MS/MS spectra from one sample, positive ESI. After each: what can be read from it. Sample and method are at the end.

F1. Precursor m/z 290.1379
m/z:290.1382 | height:999 | label:precursor,
m/z:275.1148 | height:195 | label:C15H17NO4+•,
m/z:273.1224 | height:24,
m/z:272.0929 | height:43,
m/z:237.0755 | height:24,
m/z:224.0015 | height:24,
m/z:220.9048 | height:28,
m/z:195.0848 | height:27,
m/z:157.0334 | height:21,
m/z:152.0707 | height:56 | label:C8H10NO2+,
m/z:140.0824 | height:22,
m/z:139.8639 | height:20,
m/z:121.0287 | height:30 | label:C7H5O2+,
m/z:112.0755 | height:30 | label:C6H10NO+,
m/z:81.0336 | height:197 | label:C5H5O+,
m/z:70.0654 | height:66 | label:C4H8N+,
m/z:60.9060 | height:20
Call: Ion C16H20NO4+, likely [M+H]+ of C16H19NO4; structure open. This scan alone may not settle the call. Estimated probability 0.88. Retention time: 0.9 min.
Candidates for C16H19NO4 [M+H]+, with the chance of each: COc1cc(C(C)=O)ccc1OCCNCc1ccco1 (11%); none of these (89%)

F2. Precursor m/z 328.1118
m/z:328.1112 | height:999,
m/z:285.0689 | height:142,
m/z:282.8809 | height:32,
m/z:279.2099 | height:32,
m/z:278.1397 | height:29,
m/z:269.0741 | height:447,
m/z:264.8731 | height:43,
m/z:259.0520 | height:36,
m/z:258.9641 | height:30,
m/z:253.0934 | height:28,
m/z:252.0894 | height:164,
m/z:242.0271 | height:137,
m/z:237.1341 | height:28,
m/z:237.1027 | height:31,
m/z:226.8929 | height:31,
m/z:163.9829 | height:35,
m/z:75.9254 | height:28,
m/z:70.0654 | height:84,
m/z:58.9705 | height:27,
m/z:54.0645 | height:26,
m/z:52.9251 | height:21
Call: Low-mass fragments fit 70.0654 C4H8N+. Often a marker: 70.0654 (proline immonium); isomers are possible. Tentative formulas, best first: C17H18N3O2S+ 0.18. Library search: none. Retention time: 1.0 min.

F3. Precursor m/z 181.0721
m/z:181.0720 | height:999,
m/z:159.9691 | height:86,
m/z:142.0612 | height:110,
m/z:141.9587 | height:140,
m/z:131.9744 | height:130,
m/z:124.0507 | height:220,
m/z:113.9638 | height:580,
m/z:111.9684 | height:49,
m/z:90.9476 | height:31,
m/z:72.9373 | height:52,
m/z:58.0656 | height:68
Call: The ion is C7H9N4O2+. Retention time: 1.0 min.

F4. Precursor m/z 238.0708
m/z:238.0705 | height:96 | label:precursor,
m/z:192.0655 | height:67 | label:C10H10NO3+ (loss of CH2O2),
m/z:170.0447 | height:65 | label:C7H8NO4+ (loss of C4H4O),
m/z:164.0705 | height:133 | label:C9H10NO2+ (loss of C2H2O3),
m/z:143.0532 | height:71,
m/z:142.0500 | height:999 | label:C6H8NO3+ (loss of C5H4O2),
m/z:133.0860 | height:141,
m/z:114.0550 | height:482 | label:C5H8NO2+,
m/z:89.0597 | height:295,
m/z:84.0444 | height:231 | label:C4H6NO+,
m/z:81.0336 | height:48 | label:C5H5O+,
m/z:68.0497 | height:46 | label:C4H6N+
Call: Tentatively O=C(CN1C(=O)CCC1C(=O)O)c1ccco1 (C11H11NO5, [M+H]+). Likely class: Carboxylic acids and derivatives. Estimated probability 0.69. Retention time: 1.0 min.
Candidates for C11H11NO5 [M+H]+, with the chance of each: O=C(CN1C(=O)CCC1C(=O)O)c1ccco1 (69%); none of these (31%)

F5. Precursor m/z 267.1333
m/z:267.1335 | height:999 | label:precursor,
m/z:251.1027 | height:77 | label:C12H15N2O4+ (loss of CH4),
m/z:250.1075 | height:189 | label:C13H16NO4+ (loss of NH3),
m/z:244.0602 | height:69,
m/z:226.1555 | height:92,
m/z:224.9336 | height:60,
m/z:223.1073 | height:72 | label:C11H15N2O3+ (loss of C2H4O),
m/z:221.1283 | height:183 | label:C12H17N2O2+ (loss of CH2O2),
m/z:209.1287 | height:476 | label:C11H17N2O2+ (loss of C2H2O2),
m/z:203.0701 | height:65 | label:C12H11O3+ (loss of CH8N2O),
m/z:200.9023 | height:57,
m/z:182.1473 | height:61,
m/z:181.1345 | height:80 | label:C10H17N2O+ (loss of C3H2O3),
m/z:167.0819 | height:237 | label:C8H11N2O2+,
m/z:166.0863 | height:181 | label:C9H12NO2+,
m/z:156.8108 | height:58,
m/z:144.1025 | height:103 | label:C7H14NO2+,
m/z:101.0598 | height:67 | label:C5H9O2+,
m/z:96.0446 | height:218 | label:C5H6NO+,
m/z:95.9563 | height:68,
m/z:79.9527 | height:63,
m/z:77.0200 | height:58,
m/z:75.0585 | height:60,
m/z:74.0603 | height:89 | label:C3H8NO+,
m/z:72.0811 | height:87 | label:C4H10N+,
m/z:57.0190 | height:57,
m/z:55.0548 | height:105 | label:C4H7+
Call: Ion C13H19N2O4+, likely [M+H]+ of C13H18N2O4; structure open. This scan alone may not settle the call. Estimated probability 0.80. Retention time: 1.0 min.

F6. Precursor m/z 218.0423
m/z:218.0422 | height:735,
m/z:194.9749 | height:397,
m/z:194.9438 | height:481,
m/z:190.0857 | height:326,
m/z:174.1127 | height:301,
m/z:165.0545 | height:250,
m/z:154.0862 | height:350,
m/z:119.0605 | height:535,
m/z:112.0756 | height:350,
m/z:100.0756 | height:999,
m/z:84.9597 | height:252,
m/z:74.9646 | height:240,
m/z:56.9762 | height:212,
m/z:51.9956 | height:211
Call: No confident formula. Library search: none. Retention time: 1.0 min.

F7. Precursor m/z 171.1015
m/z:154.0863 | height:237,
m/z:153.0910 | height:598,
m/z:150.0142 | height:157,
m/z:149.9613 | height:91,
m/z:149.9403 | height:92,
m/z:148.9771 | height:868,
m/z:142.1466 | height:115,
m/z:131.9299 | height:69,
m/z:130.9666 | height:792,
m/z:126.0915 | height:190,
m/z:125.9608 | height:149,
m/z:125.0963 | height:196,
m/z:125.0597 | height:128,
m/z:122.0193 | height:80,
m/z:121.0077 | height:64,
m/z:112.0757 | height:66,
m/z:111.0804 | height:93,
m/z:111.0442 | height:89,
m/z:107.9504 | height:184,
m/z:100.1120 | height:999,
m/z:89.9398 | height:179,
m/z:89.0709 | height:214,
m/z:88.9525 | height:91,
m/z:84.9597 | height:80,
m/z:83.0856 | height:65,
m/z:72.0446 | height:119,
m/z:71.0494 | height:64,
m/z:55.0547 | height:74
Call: Ion C9H15O3+, likely [M+H]+ of C9H14O3; structure open. Much of the strong signal is not assigned to this ion. Retention time: 1.0 min.

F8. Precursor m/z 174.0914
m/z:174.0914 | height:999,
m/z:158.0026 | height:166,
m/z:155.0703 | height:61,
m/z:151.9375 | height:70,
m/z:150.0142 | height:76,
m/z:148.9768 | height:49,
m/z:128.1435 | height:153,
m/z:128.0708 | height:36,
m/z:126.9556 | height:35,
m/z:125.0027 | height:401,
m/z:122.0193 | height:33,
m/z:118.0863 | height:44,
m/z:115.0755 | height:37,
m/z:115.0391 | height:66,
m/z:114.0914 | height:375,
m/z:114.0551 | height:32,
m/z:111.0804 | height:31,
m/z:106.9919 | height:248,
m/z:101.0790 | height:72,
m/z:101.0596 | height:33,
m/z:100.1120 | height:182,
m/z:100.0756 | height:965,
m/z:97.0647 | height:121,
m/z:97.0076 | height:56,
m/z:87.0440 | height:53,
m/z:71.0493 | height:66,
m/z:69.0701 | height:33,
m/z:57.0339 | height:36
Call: Low-mass fragments fit 100.1120 C6H14N+. No confident formula. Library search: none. Retention time: 1.0 min.

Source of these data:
Organism: Homo sapiens
MS platform: Q Exactive
Study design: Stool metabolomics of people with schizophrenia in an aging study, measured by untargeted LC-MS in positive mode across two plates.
Material: stool
Method: positive mode, Q Exactive
Clinical group: schizophrenia
Dataset: Schizophrenia and aging study
